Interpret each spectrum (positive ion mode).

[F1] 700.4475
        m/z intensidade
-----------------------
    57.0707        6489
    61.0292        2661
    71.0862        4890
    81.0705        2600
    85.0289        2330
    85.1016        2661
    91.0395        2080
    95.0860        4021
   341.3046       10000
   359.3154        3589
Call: Tentative composition C33H66NO14+. Energy setting: 27.5.

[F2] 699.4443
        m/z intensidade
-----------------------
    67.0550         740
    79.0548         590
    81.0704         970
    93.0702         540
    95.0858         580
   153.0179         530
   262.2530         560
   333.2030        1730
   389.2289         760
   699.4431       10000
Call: Fragments with one fitting formula: 95.0858 C7H11+, 81.0704 C6H9+, 79.0548 C6H7+. No confident formula. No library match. Energy setting: 27.5.

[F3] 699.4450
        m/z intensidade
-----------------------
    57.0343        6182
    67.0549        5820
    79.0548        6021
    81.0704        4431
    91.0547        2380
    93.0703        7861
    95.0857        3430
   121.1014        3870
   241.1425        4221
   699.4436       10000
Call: Fragments with one fitting formula: 93.0703 C7H9+, 79.0548 C6H7+, 67.0549 C5H7+. No confident formula. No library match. Energy setting: 27.5.

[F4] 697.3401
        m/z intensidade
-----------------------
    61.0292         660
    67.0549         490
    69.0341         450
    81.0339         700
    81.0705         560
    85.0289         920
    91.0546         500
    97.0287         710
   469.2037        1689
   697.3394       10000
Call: Tentatively the lipid MGDG 24:4;O4 (C33H54O14, [M+Na]+). Estimated probability 0.52. Energy setting: 27.5.

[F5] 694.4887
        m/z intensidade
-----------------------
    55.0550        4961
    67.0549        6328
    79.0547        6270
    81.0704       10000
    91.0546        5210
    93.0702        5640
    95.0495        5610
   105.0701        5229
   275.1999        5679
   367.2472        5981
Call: Fragments with one fitting formula: 81.0704 C6H9+, 79.0547 C6H7+, 67.0549 C5H7+. Candidate ion formulas, none certain: C39H68NO9+, score 0.82. Top candidate: [M+H]+ of C39H67NO9. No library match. Energy setting: 27.5.

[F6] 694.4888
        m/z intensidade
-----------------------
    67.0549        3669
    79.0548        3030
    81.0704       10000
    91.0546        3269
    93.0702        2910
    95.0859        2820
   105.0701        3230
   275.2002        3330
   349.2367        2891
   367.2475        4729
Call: Fragments with one fitting formula: 91.0546 C7H7+, 81.0704 C6H9+, 67.0549 C5H7+. Candidate ion formulas, none certain: C39H68NO9+, score 0.82. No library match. Energy setting: 27.5.

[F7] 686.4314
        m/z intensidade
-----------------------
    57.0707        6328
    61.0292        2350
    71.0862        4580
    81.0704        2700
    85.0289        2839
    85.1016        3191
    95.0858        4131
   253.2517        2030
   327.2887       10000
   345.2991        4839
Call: Tentative composition C32H64NO14+. Energy setting: 27.5.

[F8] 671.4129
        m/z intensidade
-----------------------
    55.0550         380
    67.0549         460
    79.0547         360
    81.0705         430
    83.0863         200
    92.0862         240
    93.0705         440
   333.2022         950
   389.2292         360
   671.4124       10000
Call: C37H60NaO9+; most likely C37H60O9 as [M+Na]+. No structure assigned. Estimated probability 0.89. Energy setting: 27.5.

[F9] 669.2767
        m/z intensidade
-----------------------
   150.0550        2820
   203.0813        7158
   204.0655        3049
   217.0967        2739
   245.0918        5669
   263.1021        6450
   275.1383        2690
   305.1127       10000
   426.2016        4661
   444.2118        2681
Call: No confident formula. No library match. Energy setting: 27.5.

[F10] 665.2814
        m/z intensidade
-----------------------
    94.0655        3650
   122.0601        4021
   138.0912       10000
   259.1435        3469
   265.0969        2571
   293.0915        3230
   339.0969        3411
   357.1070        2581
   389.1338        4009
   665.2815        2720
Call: Fragments with one fitting formula: 138.0912 C8H12NO+, 122.0601 C7H8NO+, 94.0655 C6H8N+. Candidate ion formulas, none certain: C34H41N4O10+, score 0.20. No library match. Energy setting: 27.5.

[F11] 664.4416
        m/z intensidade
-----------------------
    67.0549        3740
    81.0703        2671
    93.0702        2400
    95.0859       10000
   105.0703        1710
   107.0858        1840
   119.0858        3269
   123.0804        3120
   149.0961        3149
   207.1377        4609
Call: Fragments with one fitting formula: 119.0858 C9H11+, 95.0859 C7H11+, 67.0549 C5H7+. Candidate ion formulas, none certain: C37H62NO9+, score 0.72. Top candidate: [M+NH4]+ of C37H58O9. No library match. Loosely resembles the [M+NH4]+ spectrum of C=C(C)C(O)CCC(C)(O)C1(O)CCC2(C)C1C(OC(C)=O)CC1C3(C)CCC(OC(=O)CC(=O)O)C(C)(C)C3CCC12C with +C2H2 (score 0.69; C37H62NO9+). Energy setting: 27.5.

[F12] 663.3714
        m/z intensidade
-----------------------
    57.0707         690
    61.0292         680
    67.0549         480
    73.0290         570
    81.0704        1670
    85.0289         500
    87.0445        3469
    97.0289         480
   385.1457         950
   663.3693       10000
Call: Fragments with one fitting formula: 87.0445 C4H7O2+, 81.0704 C6H9+, 73.0290 C3H5O2+. Candidate ion formulas, none certain: C34H56NaO11+, score 0.22; C40H55O6S+, score 0.11. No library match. Energy setting: 27.5.

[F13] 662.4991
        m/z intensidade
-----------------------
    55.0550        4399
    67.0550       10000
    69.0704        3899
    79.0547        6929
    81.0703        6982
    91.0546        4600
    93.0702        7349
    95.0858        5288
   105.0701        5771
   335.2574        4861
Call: Tentative composition C39H68NO7+. Estimated probability 0.59. Energy setting: 27.5.

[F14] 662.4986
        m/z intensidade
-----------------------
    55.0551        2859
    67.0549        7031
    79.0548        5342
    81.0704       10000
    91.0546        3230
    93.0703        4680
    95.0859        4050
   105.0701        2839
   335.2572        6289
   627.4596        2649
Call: Tentative composition C39H68NO7+. Estimated probability 0.59. Energy setting: 27.5.

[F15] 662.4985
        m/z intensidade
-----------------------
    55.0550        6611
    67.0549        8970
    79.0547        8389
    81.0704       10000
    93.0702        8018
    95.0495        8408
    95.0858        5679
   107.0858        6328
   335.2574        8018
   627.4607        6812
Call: Neutral losses: H2O + NH3 to 627.4607. Tentative composition C39H68NO7+. Estimated probability 0.59. Energy setting: 27.5.

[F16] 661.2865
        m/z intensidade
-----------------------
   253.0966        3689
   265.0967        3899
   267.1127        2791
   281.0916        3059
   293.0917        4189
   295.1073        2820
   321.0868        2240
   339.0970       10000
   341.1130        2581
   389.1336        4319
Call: Candidate ion formulas, none certain: C35H41N4O9+, score 0.29. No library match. Energy setting: 27.5.

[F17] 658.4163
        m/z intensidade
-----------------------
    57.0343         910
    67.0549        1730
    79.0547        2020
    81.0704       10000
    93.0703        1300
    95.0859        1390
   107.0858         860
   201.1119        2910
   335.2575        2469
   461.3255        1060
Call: C34H60NO11+; most likely C34H56O11 as [M+NH4]+. No structure assigned. Estimated probability 0.87. Energy setting: 27.5.

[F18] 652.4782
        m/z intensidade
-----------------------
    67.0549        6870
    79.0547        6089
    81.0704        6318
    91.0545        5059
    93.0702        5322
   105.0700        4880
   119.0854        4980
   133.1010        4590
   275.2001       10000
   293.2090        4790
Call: Tentative composition C37H66NO8+. Estimated probability 0.76. Energy setting: 27.5.

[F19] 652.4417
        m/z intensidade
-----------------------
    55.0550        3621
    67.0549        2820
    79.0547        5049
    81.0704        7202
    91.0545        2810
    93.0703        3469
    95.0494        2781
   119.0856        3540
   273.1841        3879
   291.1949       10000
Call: C36H62NO9+; most likely C36H58O9 as [M+NH4]+. No structure assigned. Estimated probability 0.81. Energy setting: 27.5.

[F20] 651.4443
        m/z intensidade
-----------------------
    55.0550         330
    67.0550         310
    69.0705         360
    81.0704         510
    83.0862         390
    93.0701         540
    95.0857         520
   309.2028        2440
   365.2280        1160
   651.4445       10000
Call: C35H64NaO9+; most likely C35H64O9 as [M+Na]+. No structure assigned. Estimated probability 0.88. Energy setting: 27.5.

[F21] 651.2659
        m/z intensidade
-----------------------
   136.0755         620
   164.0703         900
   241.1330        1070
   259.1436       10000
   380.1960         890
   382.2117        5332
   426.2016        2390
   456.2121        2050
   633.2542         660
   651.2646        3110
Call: Fragments with one fitting formula: 136.0755 C8H10NO+. Candidate ion formulas, none certain: C33H39N4O10+, score 0.19. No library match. Energy setting: 27.5.

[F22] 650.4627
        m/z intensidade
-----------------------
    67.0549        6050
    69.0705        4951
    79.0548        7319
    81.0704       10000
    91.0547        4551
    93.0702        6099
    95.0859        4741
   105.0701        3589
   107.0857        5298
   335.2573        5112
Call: C37H64NO8+; most likely C37H60O8 as [M+NH4]+. No structure assigned. Estimated probability 0.78. Energy setting: 27.5.

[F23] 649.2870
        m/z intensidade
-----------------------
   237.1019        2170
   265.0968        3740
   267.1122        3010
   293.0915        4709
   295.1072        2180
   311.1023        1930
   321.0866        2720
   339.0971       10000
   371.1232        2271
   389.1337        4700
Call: Candidate ion formulas, none certain: C34H41N4O9+, score 0.20. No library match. Energy setting: 27.5.

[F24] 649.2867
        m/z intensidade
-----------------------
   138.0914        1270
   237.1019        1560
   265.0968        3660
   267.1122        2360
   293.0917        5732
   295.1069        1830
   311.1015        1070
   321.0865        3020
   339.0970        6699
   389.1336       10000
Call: Fragments with one fitting formula: 138.0914 C8H12NO+. Candidate ion formulas, none certain: C34H41N4O9+, score 0.19. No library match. Energy setting: 27.5.

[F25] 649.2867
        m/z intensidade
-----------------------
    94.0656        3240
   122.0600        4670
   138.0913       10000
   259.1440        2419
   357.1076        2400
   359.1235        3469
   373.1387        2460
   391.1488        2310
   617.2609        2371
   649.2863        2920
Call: Neutral losses: CH4O to 617.2609. Fragments with one fitting formula: 138.0913 C8H12NO+, 122.0600 C7H8NO+, 94.0656 C6H8N+. No confident formula. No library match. Energy setting: 27.5.

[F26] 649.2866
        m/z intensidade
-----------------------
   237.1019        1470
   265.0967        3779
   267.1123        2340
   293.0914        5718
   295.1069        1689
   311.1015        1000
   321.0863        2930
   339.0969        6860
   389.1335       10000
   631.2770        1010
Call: Neutral losses: H2O to 631.2770. Candidate ion formulas, none certain: C34H41N4O9+, score 0.20. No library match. Energy setting: 27.5.

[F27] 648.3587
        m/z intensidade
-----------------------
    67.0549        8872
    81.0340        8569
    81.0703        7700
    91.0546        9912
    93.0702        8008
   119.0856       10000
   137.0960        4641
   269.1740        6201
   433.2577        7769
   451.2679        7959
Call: Tentatively the lipid MGDG 22:4;O3 (C31H50O13, [M+NH4]+). Estimated probability 0.77. Energy setting: 27.5.

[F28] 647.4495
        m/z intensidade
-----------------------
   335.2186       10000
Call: Tentative composition C36H64NaO8+. Estimated probability 0.80. Energy setting: 27.5.

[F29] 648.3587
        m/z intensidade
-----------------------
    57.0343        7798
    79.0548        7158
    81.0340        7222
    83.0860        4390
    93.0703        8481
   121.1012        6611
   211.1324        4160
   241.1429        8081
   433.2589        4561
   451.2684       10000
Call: Tentatively the lipid MGDG 22:4;O3 (C31H50O13, [M+NH4]+). Estimated probability 0.52. Energy setting: 27.5.

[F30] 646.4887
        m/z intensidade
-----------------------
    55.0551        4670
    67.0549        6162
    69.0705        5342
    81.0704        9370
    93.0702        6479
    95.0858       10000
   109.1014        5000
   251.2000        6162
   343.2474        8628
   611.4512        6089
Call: Neutral losses: H2O + NH3 to 611.4512. Tentative composition C35H68NO9+. Energy setting: 27.5.

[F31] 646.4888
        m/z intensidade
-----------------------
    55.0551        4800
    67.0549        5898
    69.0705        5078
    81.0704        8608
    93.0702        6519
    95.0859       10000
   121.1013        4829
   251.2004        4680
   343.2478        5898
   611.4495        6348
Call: Tentative composition C35H68NO9+. Energy setting: 27.5.

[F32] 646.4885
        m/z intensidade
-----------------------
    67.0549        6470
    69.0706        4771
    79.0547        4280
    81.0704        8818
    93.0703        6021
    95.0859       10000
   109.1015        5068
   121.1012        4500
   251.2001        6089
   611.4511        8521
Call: Neutral losses: H2O + NH3 to 611.4511. Tentative composition C35H68NO9+. Energy setting: 27.5.

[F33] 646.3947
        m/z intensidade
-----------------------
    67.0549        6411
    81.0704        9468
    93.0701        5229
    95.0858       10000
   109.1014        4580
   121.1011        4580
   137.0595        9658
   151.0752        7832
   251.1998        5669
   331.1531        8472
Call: Tentative composition C36H56NO9+. Estimated probability 0.85. Energy setting: 27.5.

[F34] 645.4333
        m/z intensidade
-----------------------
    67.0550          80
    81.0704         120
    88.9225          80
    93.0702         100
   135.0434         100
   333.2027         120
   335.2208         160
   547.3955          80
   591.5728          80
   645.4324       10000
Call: Tentative composition C36H62NaO8+. Estimated probability 0.75. Energy setting: 27.5.

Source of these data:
Species named by the depositors: Cycas revoluta
Mass spectrometer: Q Exactive
Data set: Reference metabolome of Cycas revoluta, several tissues, redundant spectra removed
